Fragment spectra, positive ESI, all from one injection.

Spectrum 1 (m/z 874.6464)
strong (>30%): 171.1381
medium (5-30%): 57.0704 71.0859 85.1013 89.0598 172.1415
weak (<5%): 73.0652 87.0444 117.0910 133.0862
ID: Low-mass fragments fit 171.1381 C10H19O2+, 89.0598 C4H9O2+, 85.1013 C6H13+, 71.0859 C5H11+, 57.0704 C4H9+. No formula scored well. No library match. tR 508 s.

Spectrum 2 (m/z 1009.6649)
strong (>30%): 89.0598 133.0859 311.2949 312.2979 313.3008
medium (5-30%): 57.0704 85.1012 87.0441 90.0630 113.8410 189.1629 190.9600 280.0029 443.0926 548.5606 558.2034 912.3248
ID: Low-mass fragments fit 89.0598 C4H9O2+, 87.0441 C4H7O2+, 85.1012 C6H13+, 57.0704 C4H9+. No formula scored well. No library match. tR 516 s.

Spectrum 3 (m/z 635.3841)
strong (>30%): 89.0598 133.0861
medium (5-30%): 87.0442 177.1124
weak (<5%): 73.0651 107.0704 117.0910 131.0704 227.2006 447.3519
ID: Likely HO-PEG14-OH, OCCOCCOCCOCCOCCOCCOCCOCCOCCOCCOCCOCCOCCOCCO or a close isomer (C28H58O15, [M+H]+). Likely class: Organooxygen compounds. tR 518 s.
Chance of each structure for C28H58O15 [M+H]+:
0.42 HO-PEG14-OH, OCCOCCOCCOCCOCCOCCOCCOCCOCCOCCOCCOCCOCCOCCO
0.58 other
Annotated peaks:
m/z 87.0442 C4H7O2+
m/z 89.0598 C4H9O2+

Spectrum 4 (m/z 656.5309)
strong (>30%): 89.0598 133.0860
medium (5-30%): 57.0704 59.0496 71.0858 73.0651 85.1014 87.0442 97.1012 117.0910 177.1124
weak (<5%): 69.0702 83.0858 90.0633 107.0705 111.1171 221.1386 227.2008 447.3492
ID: Likely CCCCCCCCCCCCCCCCOCCOCCOCCOCCOCCOCCOCCOCCOCCO or a close isomer (C34H70O10, [M+NH4]+). Likely class: Organooxygen compounds. tR 513 s.
Chance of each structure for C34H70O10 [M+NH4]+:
0.71 CCCCCCCCCCCCCCCCOCCOCCOCCOCCOCCOCCOCCOCCOCCO
0.29 other
Annotated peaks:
m/z 57.0704 C4H9+
m/z 59.0496 C3H7O+
m/z 69.0702 C5H9+
m/z 71.0858 C5H11+
m/z 73.0651 C4H9O+
m/z 83.0858 C6H11+
m/z 85.1014 C6H13+
m/z 87.0442 C4H7O2+
m/z 97.1012 C7H13+
m/z 117.0910 C6H13O2+

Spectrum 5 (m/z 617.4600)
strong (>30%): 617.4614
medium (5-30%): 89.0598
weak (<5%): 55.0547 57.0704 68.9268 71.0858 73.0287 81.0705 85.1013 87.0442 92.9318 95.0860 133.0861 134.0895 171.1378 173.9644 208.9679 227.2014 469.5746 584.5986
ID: Ion C32H66NaO9+, likely [M+Na]+ of C32H66O9; structure open. Another ion of the same compound would help confirm this. tR 514 s.
Annotated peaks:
m/z 55.0547 C4H7+
m/z 57.0704 C4H9+
m/z 71.0858 C5H11+
m/z 73.0287 C3H5O2+
m/z 81.0705 C6H9+
m/z 85.1013 C6H13+
m/z 87.0442 C4H7O2+
m/z 95.0860 C7H11+
m/z 171.1378 C10H19O2+
m/z 227.2014 C14H27O2+
m/z 617.4614 C32H66NaO9+ (precursor)

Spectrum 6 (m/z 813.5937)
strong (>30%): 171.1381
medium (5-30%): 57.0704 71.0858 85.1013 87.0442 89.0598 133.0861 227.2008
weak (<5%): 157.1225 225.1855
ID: Best ion formula, uncertain: C42H85O14+. tR 511 s.
Annotated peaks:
m/z 57.0704 C4H9+
m/z 71.0858 C5H11+
m/z 85.1013 C6H13+
m/z 87.0442 C4H7O2+
m/z 89.0598 C4H9O2+
m/z 157.1225 C9H17O2+
m/z 171.1381 C10H19O2+
m/z 227.2008 C14H27O2+

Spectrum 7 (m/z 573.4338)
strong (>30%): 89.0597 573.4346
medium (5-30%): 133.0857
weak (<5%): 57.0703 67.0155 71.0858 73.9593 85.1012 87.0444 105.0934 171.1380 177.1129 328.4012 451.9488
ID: Tentatively CCCCCCCCCCCCCCCCOCCOCCOCCOCCOCCOCCOCCO or a related isomer (C30H62O8, [M+Na]+). Likely class: Organooxygen compounds. Another ion of the same compound would help confirm this. tR 518 s.
Annotated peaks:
m/z 57.0703 C4H9+
m/z 67.0155 C2H4NaO+
m/z 71.0858 C5H11+
m/z 85.1012 C6H13+
m/z 87.0444 C4H7O2+
m/z 171.1380 C10H19O2+
m/z 573.4346 C30H62NaO8+ (precursor)

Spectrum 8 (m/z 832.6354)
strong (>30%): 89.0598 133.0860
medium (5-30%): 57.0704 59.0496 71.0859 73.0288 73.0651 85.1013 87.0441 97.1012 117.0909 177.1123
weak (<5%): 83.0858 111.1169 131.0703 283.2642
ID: Tentatively CCCCCCCCCCCCCCCCOCCOCCOCCOCCOCCOCCOCCOCCOCCOCCOCCOCCOCCO or a related isomer (C42H86O14, [M+NH4]+). Likely class: Organooxygen compounds. tR 506 s.
Chance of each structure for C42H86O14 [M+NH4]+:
0.56 CCCCCCCCCCCCCCCCOCCOCCOCCOCCOCCOCCOCCOCCOCCOCCOCCOCCOCCO
0.44 other
Annotated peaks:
m/z 57.0704 C4H9+
m/z 59.0496 C3H7O+
m/z 71.0859 C5H11+
m/z 73.0288 C3H5O2+
m/z 73.0651 C4H9O+
m/z 85.1013 C6H13+
m/z 87.0441 C4H7O2+
m/z 89.0598 C4H9O2+
m/z 97.1012 C7H13+
m/z 117.0909 C6H13O2+

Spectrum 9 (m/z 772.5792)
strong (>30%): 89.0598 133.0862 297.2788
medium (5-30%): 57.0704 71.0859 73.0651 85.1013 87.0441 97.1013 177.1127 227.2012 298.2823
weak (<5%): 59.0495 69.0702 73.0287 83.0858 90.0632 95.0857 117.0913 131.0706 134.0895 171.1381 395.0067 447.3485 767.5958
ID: Ion C39H82NO13+, likely [M+NH4]+ of C39H78O13; structure open. tR 507 s.
Chance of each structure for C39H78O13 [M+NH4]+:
0.19 CCCCCCCCCCCCCCCCC(=O)OCCOCCOCCOCCOCCOCCOCCOCCOCCOCCOCCO (in silico)
0.81 other
Annotated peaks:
m/z 57.0704 C4H9+
m/z 71.0859 C5H11+
m/z 73.0651 C4H9O+
m/z 85.1013 C6H13+
m/z 87.0441 C4H7O2+
m/z 89.0598 C4H9O2+
m/z 97.1013 C7H13+
m/z 171.1381 C10H19O2+
m/z 227.2012 C14H27O2+
m/z 297.2788 C19H37O2+

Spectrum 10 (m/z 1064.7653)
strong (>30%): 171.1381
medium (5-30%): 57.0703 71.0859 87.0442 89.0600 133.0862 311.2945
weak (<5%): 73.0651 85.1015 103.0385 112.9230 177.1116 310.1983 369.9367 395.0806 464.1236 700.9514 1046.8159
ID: Low-mass fragments fit 171.1381 C10H19O2+, 89.0600 C4H9O2+, 87.0442 C4H7O2+, 71.0859 C5H11+, 57.0703 C4H9+. No formula scored well. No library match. tR 515 s.

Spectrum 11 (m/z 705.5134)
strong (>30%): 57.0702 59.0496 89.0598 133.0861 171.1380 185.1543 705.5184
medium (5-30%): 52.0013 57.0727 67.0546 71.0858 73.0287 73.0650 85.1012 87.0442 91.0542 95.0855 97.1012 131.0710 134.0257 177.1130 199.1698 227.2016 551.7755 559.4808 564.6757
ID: Candidate ion formulas, none certain: C38H73O11+ (score 0.74, explains 90%). Top candidate: [M+H]+ of C38H72O11. Assuming C38H73O11+: fragment formulas: 227.2016 C14H27O2+, 199.1698 C12H23O2+, 185.1543 C11H21O2+, 171.1380 C10H19O2+, 131.0710 C6H11O3+, 97.1012 C7H13+, 95.0855 C7H11+, 91.0542 C7H7+, 87.0442 C4H7O2+, 85.1012 C6H13+, 73.0650 C4H9O+, 73.0287 C3H5O2+, 71.0858 C5H11+, 67.0546 C5H7+, 59.0496 C3H7O+, 57.0702 C4H9+. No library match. tR 512 s.

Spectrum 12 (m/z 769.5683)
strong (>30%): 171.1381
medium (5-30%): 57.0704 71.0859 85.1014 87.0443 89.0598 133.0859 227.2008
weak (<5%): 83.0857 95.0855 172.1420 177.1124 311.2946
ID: Low-mass fragments fit 171.1381 C10H19O2+, 89.0598 C4H9O2+, 87.0443 C4H7O2+, 85.1014 C6H13+, 71.0859 C5H11+, 57.0704 C4H9+. No formula scored well. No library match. tR 514 s.

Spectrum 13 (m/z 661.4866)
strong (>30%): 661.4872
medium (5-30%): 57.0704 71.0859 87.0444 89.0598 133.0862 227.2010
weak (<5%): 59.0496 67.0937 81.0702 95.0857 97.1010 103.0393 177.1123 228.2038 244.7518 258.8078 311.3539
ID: Ion C34H70NaO10+, likely [M+Na]+ of C34H70O10; structure open. Another ion of the same compound would help confirm this. tR 514 s.
Annotated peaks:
m/z 57.0704 C4H9+
m/z 59.0496 C3H7O+
m/z 71.0859 C5H11+
m/z 81.0702 C6H9+
m/z 87.0444 C4H7O2+
m/z 95.0857 C7H11+
m/z 97.1010 C7H13+
m/z 103.0393 C4H7O3+
m/z 227.2010 C14H27O2+
m/z 661.4872 C34H70NaO10+ (precursor)

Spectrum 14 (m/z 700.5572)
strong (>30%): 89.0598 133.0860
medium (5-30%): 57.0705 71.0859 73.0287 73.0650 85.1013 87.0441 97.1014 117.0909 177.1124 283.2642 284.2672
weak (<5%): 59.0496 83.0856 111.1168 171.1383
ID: Tentatively CCCCCCCCCCCCCCCCOCCOCCOCCOCCOCCOCCOCCOCCOCCOCCO or a related isomer (C36H74O11, [M+NH4]+). Likely class: Organooxygen compounds. tR 512 s.
Chance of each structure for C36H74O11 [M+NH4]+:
0.40 CCCCCCCCCCCCCCCCOCCOCCOCCOCCOCCOCCOCCOCCOCCOCCO
0.60 other
Annotated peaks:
m/z 57.0705 C4H9+
m/z 71.0859 C5H11+
m/z 73.0287 C3H5O2+
m/z 73.0650 C4H9O+
m/z 83.0856 C6H11+
m/z 85.1013 C6H13+
m/z 87.0441 C4H7O2+
m/z 89.0598 C4H9O2+
m/z 97.1014 C7H13+
m/z 117.0909 C6H13O2+
m/z 171.1383 C10H19O2+
m/z 283.2642 C18H35O2+

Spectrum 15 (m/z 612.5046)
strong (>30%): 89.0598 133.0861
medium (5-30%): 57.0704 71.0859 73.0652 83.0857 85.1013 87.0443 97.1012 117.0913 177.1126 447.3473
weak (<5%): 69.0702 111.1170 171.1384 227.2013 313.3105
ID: Tentatively CCCCCCCCCCCCOCCOCCOCCOCCOCCOCCOCCOCCOCCCC or a related isomer (C32H66O9, [M+NH4]+). Likely class: Organooxygen compounds. tR 515 s.
Chance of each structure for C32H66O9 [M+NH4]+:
0.64 CCCCCCCCCCCCOCCOCCOCCOCCOCCOCCOCCOCCOCCCC
0.04 CCCCCCCCCCCCCCCCOCCOCCOCCOCCOCCOCCOCCOCCO
0.32 other
Annotated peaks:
m/z 57.0704 C4H9+
m/z 71.0859 C5H11+
m/z 73.0652 C4H9O+
m/z 83.0857 C6H11+
m/z 85.1013 C6H13+
m/z 87.0443 C4H7O2+
m/z 97.1012 C7H13+
m/z 117.0913 C6H13O2+
m/z 227.2013 C14H27O2+

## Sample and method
Source: Homo sapiens
Instrument: Q Exactive
Swab type: S1
Extract: 100% water
Method: C18 RP-UHPLC Q Exactive positive
Material: feces
Data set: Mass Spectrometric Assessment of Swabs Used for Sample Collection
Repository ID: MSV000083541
